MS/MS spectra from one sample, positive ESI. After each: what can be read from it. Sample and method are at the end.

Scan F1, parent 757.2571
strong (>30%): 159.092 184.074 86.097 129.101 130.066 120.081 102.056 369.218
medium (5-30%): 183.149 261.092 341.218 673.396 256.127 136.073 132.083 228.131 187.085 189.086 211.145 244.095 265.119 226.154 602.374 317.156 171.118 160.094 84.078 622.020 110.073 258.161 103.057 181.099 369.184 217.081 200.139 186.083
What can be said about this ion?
Small ions: 171.118 C13H15+, 130.066 C9H8N+, 120.081 C8H10N+, 102.056 C4H8NO2+, 86.097 C5H12N+. Possible markers: 130.066 (indole methylene), 120.081 (phenylalanine immonium). No confident formula. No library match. RT 367 s.

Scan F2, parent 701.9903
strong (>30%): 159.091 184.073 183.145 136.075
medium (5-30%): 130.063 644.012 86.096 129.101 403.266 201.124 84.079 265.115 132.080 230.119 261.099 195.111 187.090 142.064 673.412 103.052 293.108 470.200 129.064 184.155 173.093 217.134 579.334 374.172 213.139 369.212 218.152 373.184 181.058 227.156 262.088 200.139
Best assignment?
Small ions: 159.091 C10H11N2+, 86.096 C5H12N+, 84.079 C5H10N+. Possible markers: 159.091 (tryptophan immonium). No confident formula. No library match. RT 363 s.

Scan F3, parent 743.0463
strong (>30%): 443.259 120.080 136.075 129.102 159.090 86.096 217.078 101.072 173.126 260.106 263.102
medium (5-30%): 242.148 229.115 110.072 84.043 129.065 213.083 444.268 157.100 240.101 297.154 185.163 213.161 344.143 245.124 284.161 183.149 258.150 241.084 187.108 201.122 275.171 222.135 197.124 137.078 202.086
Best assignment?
Small ions: 129.065 C5H9N2O2+, 86.096 C5H12N+. Possible markers: 86.096 (leucine or isoleucine immonium). No confident formula. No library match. RT 316 s.

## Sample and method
Sample origin: Mus musculus
Mass spectrometer: maXis
Treatment: gavage of phenylalanocholic, leucocholic and tyrosocholic acid mix
Health: healthy
Background: antibiotic treated (ampicillin, vancomycin, neomycin, metronidazole)
Method: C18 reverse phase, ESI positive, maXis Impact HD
Extract: methanol-water (7:3)
Material: esophagus
Project: Antibiotic Mice All Tissue
